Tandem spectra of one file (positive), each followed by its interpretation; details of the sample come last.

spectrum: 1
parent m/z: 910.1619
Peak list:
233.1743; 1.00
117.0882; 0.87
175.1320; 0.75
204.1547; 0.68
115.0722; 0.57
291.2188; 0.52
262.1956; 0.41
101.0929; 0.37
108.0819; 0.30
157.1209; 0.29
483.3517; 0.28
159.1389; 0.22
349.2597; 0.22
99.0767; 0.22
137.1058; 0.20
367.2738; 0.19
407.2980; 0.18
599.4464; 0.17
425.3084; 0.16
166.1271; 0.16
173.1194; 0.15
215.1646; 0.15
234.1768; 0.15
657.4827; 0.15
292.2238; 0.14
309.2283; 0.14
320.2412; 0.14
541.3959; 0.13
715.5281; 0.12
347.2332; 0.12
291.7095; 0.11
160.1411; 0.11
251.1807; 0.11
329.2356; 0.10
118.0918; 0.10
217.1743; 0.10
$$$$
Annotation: By mass alone: 159.1389 C9H19O2+, 108.0819 C7H10N+. RT 7.1 min.

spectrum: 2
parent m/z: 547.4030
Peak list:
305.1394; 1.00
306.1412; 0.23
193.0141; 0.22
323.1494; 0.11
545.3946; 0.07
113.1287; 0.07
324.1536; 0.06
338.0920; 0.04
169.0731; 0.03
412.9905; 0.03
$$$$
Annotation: Likely formula C33H54O6 ([M+H]+, ion C33H55O6+). This scan alone may not settle the call. RT 7.2 min.
Candidates for C33H54O6 [M+H]+, with the chance of each: Tris(2-ethylhexyl)trimellitate, CCCCC(CC)COC(=O)c1ccc(C(=O)OCC(CC)CCCC)c(C(=O)OCC(CC)CCCC)c1: 38%; trioctyl benzene-1,2,4-tricarboxylate, CCCCCCCCOC(=O)c1ccc(C(=O)OCCCCCCCC)c(C(=O)OCCCCCCCC)c1: 19%; CCCCCC(C)COC(=O)c1ccc(C(=O)OCCC(C)CCCC)c(C(=O)OCCCCC(C)CC)c1: 4%; none of these: 39%
Fragment ions: 323.1494 = C17H23O6+; 305.1394 = C17H21O5+; 193.0141 = C9H5O5+

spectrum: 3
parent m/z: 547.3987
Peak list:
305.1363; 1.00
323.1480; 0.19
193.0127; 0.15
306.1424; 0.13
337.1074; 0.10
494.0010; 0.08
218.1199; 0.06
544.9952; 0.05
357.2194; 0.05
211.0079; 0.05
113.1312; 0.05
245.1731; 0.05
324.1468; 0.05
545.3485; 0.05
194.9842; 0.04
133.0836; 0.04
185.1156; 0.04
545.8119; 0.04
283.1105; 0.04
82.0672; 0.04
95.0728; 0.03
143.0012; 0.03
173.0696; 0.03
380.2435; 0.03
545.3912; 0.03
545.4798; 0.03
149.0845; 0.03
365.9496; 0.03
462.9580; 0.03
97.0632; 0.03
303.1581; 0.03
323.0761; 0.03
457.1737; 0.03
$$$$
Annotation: Likely formula C33H54O6 ([M+H]+, ion C33H55O6+). Class: Benzene and substituted derivatives. RT 7.2 min.
Candidates for C33H54O6 [M+H]+, with the chance of each: Tris(2-ethylhexyl)trimellitate, CCCCC(CC)COC(=O)c1ccc(C(=O)OCC(CC)CCCC)c(C(=O)OCC(CC)CCCC)c1: 42%; trioctyl benzene-1,2,4-tricarboxylate, CCCCCCCCOC(=O)c1ccc(C(=O)OCCCCCCCC)c(C(=O)OCCCCCCCC)c1: 21%; trioctan-2-yl benzene-1,2,4-tricarboxylate, CCCCCCC(C)OC(=O)c1ccc(C(=O)OC(C)CCCCCC)c(C(=O)OC(C)CCCCCC)c1: 3%; CCCCCC(C)COC(=O)c1ccc(C(=O)OCCC(C)CCCC)c(C(=O)OCCCCC(C)CC)c1: 3%; none of these: 31%
Fragment ions: 323.1480 = C17H23O6+; 305.1363 = C17H21O5+; 245.1731 = C13H25O4+; 193.0127 = C9H5O5+; 185.1156 = C10H17O3+; 113.1312 = C8H17+

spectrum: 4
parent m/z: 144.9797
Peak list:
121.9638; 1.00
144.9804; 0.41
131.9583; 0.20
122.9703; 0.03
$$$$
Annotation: Likely inorganic or metal-containing ion. This scan alone may not settle the call. RT 7.3 min.

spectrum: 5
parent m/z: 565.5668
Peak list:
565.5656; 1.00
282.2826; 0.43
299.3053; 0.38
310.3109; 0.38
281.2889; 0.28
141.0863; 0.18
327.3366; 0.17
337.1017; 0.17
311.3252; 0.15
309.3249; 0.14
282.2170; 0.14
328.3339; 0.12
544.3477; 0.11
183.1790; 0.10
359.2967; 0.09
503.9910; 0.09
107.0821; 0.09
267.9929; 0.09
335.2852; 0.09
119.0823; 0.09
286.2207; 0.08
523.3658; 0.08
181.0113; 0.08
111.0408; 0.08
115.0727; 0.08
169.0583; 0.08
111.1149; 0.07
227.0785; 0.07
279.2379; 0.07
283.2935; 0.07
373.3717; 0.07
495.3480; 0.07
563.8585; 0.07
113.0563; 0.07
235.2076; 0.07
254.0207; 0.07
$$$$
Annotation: Tentative composition C36H73N2O2+. RT 7.3 min.

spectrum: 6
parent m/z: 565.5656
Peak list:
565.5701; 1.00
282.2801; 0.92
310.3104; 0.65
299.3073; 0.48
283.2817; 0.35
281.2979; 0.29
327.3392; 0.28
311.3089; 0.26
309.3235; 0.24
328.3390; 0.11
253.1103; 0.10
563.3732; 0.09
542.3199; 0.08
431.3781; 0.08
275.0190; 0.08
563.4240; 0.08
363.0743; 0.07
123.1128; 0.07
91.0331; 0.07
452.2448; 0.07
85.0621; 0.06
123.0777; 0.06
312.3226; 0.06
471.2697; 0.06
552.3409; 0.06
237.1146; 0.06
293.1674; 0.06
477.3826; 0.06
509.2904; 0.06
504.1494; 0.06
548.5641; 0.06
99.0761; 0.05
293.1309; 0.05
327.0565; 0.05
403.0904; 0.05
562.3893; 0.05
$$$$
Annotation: Tentative composition C36H73N2O2+. RT 7.3 min.
Candidates for C36H72N2O2 [M+H]+, with the chance of each: N-[2-(hexadecanoylamino)ethyl]octadecanamide, CCCCCCCCCCCCCCCCCC(=O)NCCNC(=O)CCCCCCCCCCCCCCC: 31%; N-[4-(hexadecanoylamino)butyl]hexadecanamide, CCCCCCCCCCCCCCCC(=O)NCCCCNC(=O)CCCCCCCCCCCCCCC: 5%; none of these: 64%
Fragment ions: 565.5701 = C36H73N2O2+ precursor; 312.3226 = C20H42NO+; 310.3104 = C20H40NO+; 309.3235 = C20H41N2+; 299.3073 = C18H39N2O+; 282.2801 = C18H36NO+

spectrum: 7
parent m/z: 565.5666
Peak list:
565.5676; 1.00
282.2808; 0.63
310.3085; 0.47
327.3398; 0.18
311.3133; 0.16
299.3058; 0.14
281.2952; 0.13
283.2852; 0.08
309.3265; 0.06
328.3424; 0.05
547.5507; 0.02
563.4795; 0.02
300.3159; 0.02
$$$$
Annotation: [M+H]+ of C36H72N2O2; probably N-[2-(hexadecanoylamino)ethyl]octadecanamide, CCCCCCCCCCCCCCCCCC(=O)NCCNC(=O)CCCCCCCCCCCCCCC or a near isomer. RT 7.3 min.
Candidates for C36H72N2O2 [M+H]+, with the chance of each: N-[2-(hexadecanoylamino)ethyl]octadecanamide, CCCCCCCCCCCCCCCCCC(=O)NCCNC(=O)CCCCCCCCCCCCCCC: 72%; none of these: 28%
Fragment ions: 565.5676 = C36H73N2O2+ precursor; 310.3085 = C20H40NO+; 309.3265 = C20H41N2+; 299.3058 = C18H39N2O+; 282.2808 = C18H36NO+; 281.2952 = C18H37N2+

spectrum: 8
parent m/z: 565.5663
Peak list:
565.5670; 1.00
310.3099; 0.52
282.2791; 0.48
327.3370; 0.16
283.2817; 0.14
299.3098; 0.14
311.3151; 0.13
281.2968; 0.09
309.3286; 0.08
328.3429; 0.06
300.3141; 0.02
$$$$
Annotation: [M+H]+ of C36H72N2O2; probably N-[2-(hexadecanoylamino)ethyl]octadecanamide, CCCCCCCCCCCCCCCCCC(=O)NCCNC(=O)CCCCCCCCCCCCCCC or a near isomer. RT 7.4 min.
Candidates for C36H72N2O2 [M+H]+, with the chance of each: N-[2-(hexadecanoylamino)ethyl]octadecanamide, CCCCCCCCCCCCCCCCCC(=O)NCCNC(=O)CCCCCCCCCCCCCCC: 72%; none of these: 28%
Fragment ions: 565.5670 = C36H73N2O2+ precursor; 327.3370 = C20H43N2O+; 310.3099 = C20H40NO+; 282.2791 = C18H36NO+; 281.2968 = C18H37N2+

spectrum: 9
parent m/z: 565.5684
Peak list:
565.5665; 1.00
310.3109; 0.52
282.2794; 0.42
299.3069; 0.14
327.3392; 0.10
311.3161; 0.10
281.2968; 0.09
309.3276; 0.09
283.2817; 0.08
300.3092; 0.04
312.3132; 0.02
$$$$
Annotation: [M+H]+ of C36H72N2O2; probably N-[2-(hexadecanoylamino)ethyl]octadecanamide, CCCCCCCCCCCCCCCCCC(=O)NCCNC(=O)CCCCCCCCCCCCCCC or a near isomer. RT 7.4 min.
Candidates for C36H72N2O2 [M+H]+, with the chance of each: N-[2-(hexadecanoylamino)ethyl]octadecanamide, CCCCCCCCCCCCCCCCCC(=O)NCCNC(=O)CCCCCCCCCCCCCCC: 73%; none of these: 27%
Fragment ions: 565.5665 = C36H73N2O2+ precursor; 310.3109 = C20H40NO+; 309.3276 = C20H41N2+; 299.3069 = C18H39N2O+; 282.2794 = C18H36NO+; 281.2968 = C18H37N2+

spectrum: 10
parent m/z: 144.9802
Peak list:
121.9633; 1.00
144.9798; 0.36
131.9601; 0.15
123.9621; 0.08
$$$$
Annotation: Likely inorganic or metal-containing ion. RT 7.4 min.

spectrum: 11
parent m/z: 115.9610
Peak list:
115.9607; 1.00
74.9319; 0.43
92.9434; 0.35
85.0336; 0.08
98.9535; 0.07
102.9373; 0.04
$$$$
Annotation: Likely inorganic or metal-containing ion. RT 7.4 min.

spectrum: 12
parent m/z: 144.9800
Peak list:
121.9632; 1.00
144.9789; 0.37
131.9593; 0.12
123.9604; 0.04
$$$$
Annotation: Likely inorganic or metal-containing ion. This scan alone may not settle the call. RT 7.5 min.

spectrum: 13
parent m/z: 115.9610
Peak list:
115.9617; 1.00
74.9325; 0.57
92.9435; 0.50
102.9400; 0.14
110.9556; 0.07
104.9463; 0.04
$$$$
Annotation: Likely inorganic or metal-containing ion. RT 7.5 min.

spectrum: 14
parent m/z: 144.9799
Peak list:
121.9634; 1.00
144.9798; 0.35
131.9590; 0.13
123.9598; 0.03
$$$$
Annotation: Likely inorganic or metal-containing ion. This scan alone may not settle the call. RT 7.5 min.

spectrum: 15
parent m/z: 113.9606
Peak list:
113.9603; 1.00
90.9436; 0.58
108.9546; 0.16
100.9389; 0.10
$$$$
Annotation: Likely inorganic or metal-containing ion. RT 7.5 min.

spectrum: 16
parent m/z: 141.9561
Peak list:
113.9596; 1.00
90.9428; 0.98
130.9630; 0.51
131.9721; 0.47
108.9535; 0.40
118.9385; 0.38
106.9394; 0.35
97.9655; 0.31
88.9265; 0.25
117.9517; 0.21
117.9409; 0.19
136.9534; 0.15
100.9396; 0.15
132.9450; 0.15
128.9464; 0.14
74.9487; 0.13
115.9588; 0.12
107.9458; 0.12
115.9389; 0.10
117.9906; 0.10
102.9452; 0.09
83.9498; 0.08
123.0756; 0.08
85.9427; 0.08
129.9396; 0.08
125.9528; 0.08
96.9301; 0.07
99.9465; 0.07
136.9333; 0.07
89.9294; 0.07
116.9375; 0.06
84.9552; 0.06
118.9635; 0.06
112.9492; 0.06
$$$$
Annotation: Likely inorganic or metal-containing ion. RT 7.5 min.

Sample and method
Organism or sample type: Homo sapiens
Instrument: maXis
Sample metadata: material: skin; clinical group: healthy
Title: DrugMetabolism
MassIVE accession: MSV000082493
